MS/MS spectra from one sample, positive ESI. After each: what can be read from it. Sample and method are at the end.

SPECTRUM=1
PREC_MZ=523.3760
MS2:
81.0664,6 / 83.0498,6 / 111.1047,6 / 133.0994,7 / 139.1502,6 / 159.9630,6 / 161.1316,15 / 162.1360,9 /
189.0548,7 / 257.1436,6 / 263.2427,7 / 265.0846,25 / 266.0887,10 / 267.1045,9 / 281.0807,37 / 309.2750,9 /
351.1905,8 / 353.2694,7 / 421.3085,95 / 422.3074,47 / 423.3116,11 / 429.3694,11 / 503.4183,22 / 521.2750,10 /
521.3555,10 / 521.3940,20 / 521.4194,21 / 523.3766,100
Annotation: Likely formula C32H52O4 ([M+Na]+, ion C32H52NaO4+). Retention time: 673 s.

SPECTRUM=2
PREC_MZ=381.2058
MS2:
123.0521,4 / 125.0577,3 / 179.1006,3 / 201.0346,3 / 203.0322,9 / 204.0371,4 / 213.0489,4 / 215.0697,3 /
217.2043,3 / 229.0485,4 / 237.0770,3 / 239.0759,4 / 243.0995,7 / 246.0837,3 / 257.0822,22 / 260.1018,3 /
270.1313,3 / 271.0941,14 / 283.0962,5 (C17H15O4+ (C7H14 lost)) / 284.1644,4 / 313.1436,100 (C19H21O4+ (C5H8 lost)) / 314.1484,18 / 315.1528,4 / 321.1713,3 /
378.1945,3 / 379.1901,3 / 379.2596,4 / 381.2067,29 (precursor)
Annotation: Ion formula probably C24H29O4+. A better scan would help confirm this. Retention time: 673 s.

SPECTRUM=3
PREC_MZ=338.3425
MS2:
81.0695,2 (C6H9+) / 83.0857,5 (C6H11+) / 85.1011,2 (C6H13+) / 95.0855,3 (C7H11+) / 97.1015,6 (C7H13+) / 100.0761,2 (C5H10NO+) / 109.1006,3 (C8H13+) / 111.0806,2 (C7H11O+) /
111.1170,4 (C8H15+) / 114.0912,3 (C6H12NO+) / 121.1017,2 (C9H13+) / 123.1173,2 (C9H15+) / 125.1328,2 (C9H17+) / 128.1072,3 (C7H14NO+) / 135.1170,4 (C10H15+) / 142.1225,2 (C8H16NO+) /
149.1331,3 (C11H17+) / 156.1393,2 / 163.1488,2 (C12H19+) / 170.1548,2 (C10H20NO+) / 212.2024,2 / 240.2334,2 / 254.2492,2 / 303.3054,9 (C22H39+ (H2O + NH3 lost)) /
304.3111,2 / 321.3167,19 / 322.3204,4 / 338.3428,100 (precursor)
Annotation: Tentatively the lipid FA 22:1 amide (C22H43NO, [M+H]+). Retention time: 677 s.

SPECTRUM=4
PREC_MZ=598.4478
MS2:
83.0500,6 (C5H7O+) / 115.0869,2 / 123.0802,3 (C8H11O+) / 133.1012,3 (C10H13+) / 145.0973,2 / 149.0953,2 (C10H13O+) / 159.1175,5 (C12H15+) / 161.1321,3 (C12H17+) /
171.1165,3 (C13H15+) / 183.1126,2 / 185.1346,2 / 187.1468,2 / 191.1801,2 (C14H23+) / 197.1308,2 / 227.1789,4 (C17H23+) / 243.1718,3 /
294.2322,3 / 297.2574,4 (C22H33+) / 313.1469,3 / 345.2362,4 / 365.2790,2 / 381.2704,3 / 423.3273,2 (C29H43O2+) / 521.3989,11 (C35H53O3+ (C2H7NO2 lost)) /
522.4055,3 (C35H54O3+•) / 539.4147,6 / 540.4175,4 (C35H56O4+•) / 598.4464,100
Annotation: Ion formula probably C37H60NO5+. Retention time: 687 s.
Structure candidates for C37H59NO5 [M+H]+, most likely first: CCC=CCC=CCC=CCC=CCC=CCC=CCCC(=O)OC(CCCCCC)CCCCCC(=O)NCC(=O)O 0.14 | other 0.86

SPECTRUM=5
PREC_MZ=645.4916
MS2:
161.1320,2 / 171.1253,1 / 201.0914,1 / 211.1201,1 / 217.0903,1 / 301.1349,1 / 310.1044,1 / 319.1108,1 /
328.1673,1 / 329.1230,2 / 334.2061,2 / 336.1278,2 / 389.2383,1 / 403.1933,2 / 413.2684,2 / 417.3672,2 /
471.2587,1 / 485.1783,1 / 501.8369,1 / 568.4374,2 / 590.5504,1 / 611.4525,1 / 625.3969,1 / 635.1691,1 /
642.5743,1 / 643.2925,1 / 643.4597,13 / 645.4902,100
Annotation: Fragments with one fitting formula: 161.1320 C12H17+. Retention time: 683 s.

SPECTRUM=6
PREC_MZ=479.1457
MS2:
123.0373,3 / 157.0976,4 / 163.0850,5 / 175.1454,3 / 177.0551,4 / 221.0768,4 / 243.0812,3 / 245.2189,3 /
251.0283,4 / 251.0674,100 (C14H12NaO3+) / 252.0715,23 / 259.0991,9 / 264.0702,3 / 269.0815,19 (C16H13O4+) / 271.9819,3 / 275.0969,4 /
312.1508,3 / 345.1912,3 / 347.1485,3 / 355.3227,7 / 357.0957,6 / 365.2036,3 / 383.6812,5 / 421.3695,4 /
460.0712,4 / 465.2449,3 / 477.2404,4 / 477.3336,3
Annotation: Composition C28H24NaO6+; not identified further. A better scan would help confirm this. Retention time: 682 s.

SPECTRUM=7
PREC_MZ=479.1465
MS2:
85.0654,6 (C5H9O+) / 107.0414,5 / 115.0615,6 / 149.0123,5 / 153.0558,5 / 181.0888,7 / 191.0011,5 / 210.1828,6 /
249.1486,8 / 250.9940,5 / 251.0692,100 (C16H11O3+) / 252.0689,21 / 253.0735,6 / 254.9490,5 / 269.0803,21 (C16H13O4+) / 276.2662,6 /
319.1525,6 / 321.2970,5 / 353.1745,5 / 376.0146,5 / 407.2432,5 / 435.1754,5 / 435.4358,5 / 445.2843,5 /
476.4270,10 / 477.2400,7 / 477.3501,6 / 477.3836,5
Annotation: Ion formula probably C28H24NaO6+. A better scan would help confirm this. Retention time: 695 s.

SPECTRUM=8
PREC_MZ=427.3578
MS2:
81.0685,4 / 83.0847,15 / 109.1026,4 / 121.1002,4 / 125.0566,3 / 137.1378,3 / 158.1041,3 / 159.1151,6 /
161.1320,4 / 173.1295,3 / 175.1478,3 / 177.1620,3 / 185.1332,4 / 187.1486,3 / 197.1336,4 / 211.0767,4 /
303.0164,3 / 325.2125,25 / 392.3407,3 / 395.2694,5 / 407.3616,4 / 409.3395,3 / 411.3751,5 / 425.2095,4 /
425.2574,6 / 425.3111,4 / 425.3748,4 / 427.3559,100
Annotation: Ion formula probably C29H47O2+. Retention time: 678 s.

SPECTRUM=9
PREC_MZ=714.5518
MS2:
79.0514,4 / 95.0825,4 / 121.0995,4 / 233.2246,3 / 234.2224,4 (C16H28N+) / 250.2554,7 / 262.2516,100 (C18H32N+) / 263.2567,14 /
272.2513,4 / 276.2702,4 / 280.2630,7 (C18H34NO+) / 311.1638,3 / 339.1071,4 / 353.1705,3 / 376.2947,3 / 504.4794,5 (C33H62NO2+) /
516.4828,18 / 517.4785,9 (C38H61+) / 518.4984,6 / 534.4839,41 / 535.4963,13 / 536.4999,4 / 552.5007,4 / 579.3991,3 /
580.4019,3 / 645.2548,3 / 696.5413,39 (C40H74NO8+ (H2O lost)) / 697.5416,21
Annotation: Ion formula probably C40H76NO9+. This ion alone may not settle the call. Retention time: 685 s.

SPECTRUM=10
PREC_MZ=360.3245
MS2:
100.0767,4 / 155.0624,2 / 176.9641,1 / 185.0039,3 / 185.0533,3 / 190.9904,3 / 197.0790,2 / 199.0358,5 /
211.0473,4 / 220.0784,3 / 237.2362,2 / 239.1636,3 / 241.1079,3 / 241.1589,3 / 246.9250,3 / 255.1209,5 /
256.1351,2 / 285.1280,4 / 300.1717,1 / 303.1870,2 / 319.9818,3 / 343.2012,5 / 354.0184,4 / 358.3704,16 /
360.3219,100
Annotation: Composition C22H43NNaO+; not identified further. This ion alone may not settle the call. Retention time: 678 s.

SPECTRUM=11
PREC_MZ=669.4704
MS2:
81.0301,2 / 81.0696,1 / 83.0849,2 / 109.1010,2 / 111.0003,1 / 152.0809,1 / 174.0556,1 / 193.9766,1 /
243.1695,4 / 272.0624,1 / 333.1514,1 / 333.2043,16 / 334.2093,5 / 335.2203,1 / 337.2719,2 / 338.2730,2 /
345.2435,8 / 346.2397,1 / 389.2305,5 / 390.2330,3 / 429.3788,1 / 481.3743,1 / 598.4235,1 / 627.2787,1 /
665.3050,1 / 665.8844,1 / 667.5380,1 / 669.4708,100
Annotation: Fragments with one fitting formula: 109.1010 C8H13+, 83.0849 C6H11+, 81.0696 C6H9+. Retention time: 691 s.

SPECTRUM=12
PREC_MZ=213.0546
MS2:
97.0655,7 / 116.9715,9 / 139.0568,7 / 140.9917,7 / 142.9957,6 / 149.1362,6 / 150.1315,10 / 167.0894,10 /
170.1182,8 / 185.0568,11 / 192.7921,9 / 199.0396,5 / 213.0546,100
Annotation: Ion formula probably C13H9O3+. A better scan would help confirm this. Retention time: 681 s.

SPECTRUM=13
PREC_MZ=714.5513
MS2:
81.0689,4 (C6H9+) / 83.0851,5 (C6H11+) / 166.0510,7 / 219.1722,4 / 250.2534,14 (C17H32N+) / 262.2521,100 (C18H32N+) / 263.2604,25 / 280.2690,12 /
281.2668,6 / 298.2732,9 (C18H36NO2+) / 316.2836,8 (C18H38NO3+) / 338.1387,6 / 387.2370,5 (C20H35O7+) / 396.2583,5 (C18H38NO8+) / 516.4830,13 / 517.4828,8 (C31H65O5+) /
518.5054,6 / 519.4849,7 / 534.4883,56 (C34H64NO3+) / 535.4916,21 / 536.4990,22 / 537.5089,6 / 554.4509,5 / 554.5126,50 (C34H68NO4+) /
555.5209,24 / 696.5413,65 (C40H74NO8+ (H2O lost)) / 697.5429,21 / 698.5559,5
Annotation: Tentatively the lipid HexCer 34:2;O3 (C40H75NO9, [M+H]+). Retention time: 683 s.

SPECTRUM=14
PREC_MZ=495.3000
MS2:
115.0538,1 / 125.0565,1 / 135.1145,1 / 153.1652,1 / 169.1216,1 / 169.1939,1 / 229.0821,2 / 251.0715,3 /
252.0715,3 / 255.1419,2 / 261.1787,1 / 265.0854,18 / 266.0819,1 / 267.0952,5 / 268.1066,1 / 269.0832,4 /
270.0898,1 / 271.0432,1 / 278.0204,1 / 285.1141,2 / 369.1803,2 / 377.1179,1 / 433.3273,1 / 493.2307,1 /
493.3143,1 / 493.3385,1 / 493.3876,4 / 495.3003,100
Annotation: Composition C29H45NaO3P+; not identified further. This ion alone may not settle the call. Retention time: 682 s.

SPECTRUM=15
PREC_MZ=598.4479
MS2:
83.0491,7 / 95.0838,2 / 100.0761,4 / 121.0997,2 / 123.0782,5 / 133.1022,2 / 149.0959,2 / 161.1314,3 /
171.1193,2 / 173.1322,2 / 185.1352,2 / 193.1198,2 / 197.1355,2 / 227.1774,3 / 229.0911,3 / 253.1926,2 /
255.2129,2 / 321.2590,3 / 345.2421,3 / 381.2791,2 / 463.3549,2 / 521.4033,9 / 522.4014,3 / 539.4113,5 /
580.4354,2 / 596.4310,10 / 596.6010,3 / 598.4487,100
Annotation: Ion formula probably C37H60NO5+. A better scan would help confirm this. Retention time: 686 s.

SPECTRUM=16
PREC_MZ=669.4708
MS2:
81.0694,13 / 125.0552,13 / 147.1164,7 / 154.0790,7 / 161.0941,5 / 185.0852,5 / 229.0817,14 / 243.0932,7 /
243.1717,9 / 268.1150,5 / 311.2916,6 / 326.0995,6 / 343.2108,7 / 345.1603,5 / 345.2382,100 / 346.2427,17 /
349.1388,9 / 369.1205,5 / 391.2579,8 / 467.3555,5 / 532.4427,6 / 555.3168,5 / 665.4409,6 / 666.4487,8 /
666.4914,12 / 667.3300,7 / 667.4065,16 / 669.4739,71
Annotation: Fragments with one fitting formula: 147.1164 C11H15+, 81.0694 C6H9+. Retention time: 686 s.

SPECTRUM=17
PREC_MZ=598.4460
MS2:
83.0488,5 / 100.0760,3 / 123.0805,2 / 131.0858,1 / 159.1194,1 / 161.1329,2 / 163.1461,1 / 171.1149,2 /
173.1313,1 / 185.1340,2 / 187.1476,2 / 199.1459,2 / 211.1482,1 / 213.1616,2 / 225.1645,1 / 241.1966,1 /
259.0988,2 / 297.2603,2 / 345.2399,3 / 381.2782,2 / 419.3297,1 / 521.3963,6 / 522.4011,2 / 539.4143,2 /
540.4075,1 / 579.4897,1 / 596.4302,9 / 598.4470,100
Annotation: Ion formula probably C37H60NO5+. Retention time: 685 s.

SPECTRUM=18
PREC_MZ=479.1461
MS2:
125.0434,7 (C3H9O5+) / 130.0672,7 / 139.1114,10 (C9H15O+) / 153.0521,8 (C6H10NaO3+) / 157.0820,7 / 159.1181,7 / 177.0783,9 / 183.0409,8 (C10H8NaO2+) /
187.0362,7 (C9H8NaO3+) / 191.0708,7 (C11H11O3+) / 223.1616,10 / 225.0421,6 / 229.0551,7 / 237.1748,6 / 250.0387,9 / 251.0685,100 (C14H12NaO3+) /
252.0698,18 / 253.0425,8 / 269.0782,33 (C14H14NaO4+) / 270.0814,19 / 336.2292,8 / 356.8116,8 / 387.0024,8 / 394.7414,11 /
426.2335,18 / 463.4027,10 / 476.4063,6 / 477.3842,7
Annotation: Composition C28H24NaO6+; not identified further. A better scan would help confirm this. Retention time: 694 s.

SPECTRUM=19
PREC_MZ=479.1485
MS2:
76.0547,4 / 97.0644,3 / 98.9844,4 / 109.9425,3 / 148.1193,4 / 149.0623,4 / 156.0726,3 / 169.0474,4 /
171.0305,3 / 197.0811,5 (C10H13O4+) / 223.0847,4 / 224.1016,3 / 232.8576,4 / 247.1323,4 / 248.0594,4 / 251.0708,100 (C16H11O3+) /
252.0726,22 / 269.0816,14 (C16H13O4+) / 316.1918,4 / 372.1080,5 / 401.1116,4 / 435.3402,3 / 437.6886,4 / 439.2143,4 /
454.3931,3 / 477.2162,5 / 477.3384,19 / 477.4132,5
Annotation: Ion formula probably C28H24NaO6+. A better scan would help confirm this. Retention time: 687 s.

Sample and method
Sample origin: Citrus sinensis
MS platform: maXis 4G
Preparation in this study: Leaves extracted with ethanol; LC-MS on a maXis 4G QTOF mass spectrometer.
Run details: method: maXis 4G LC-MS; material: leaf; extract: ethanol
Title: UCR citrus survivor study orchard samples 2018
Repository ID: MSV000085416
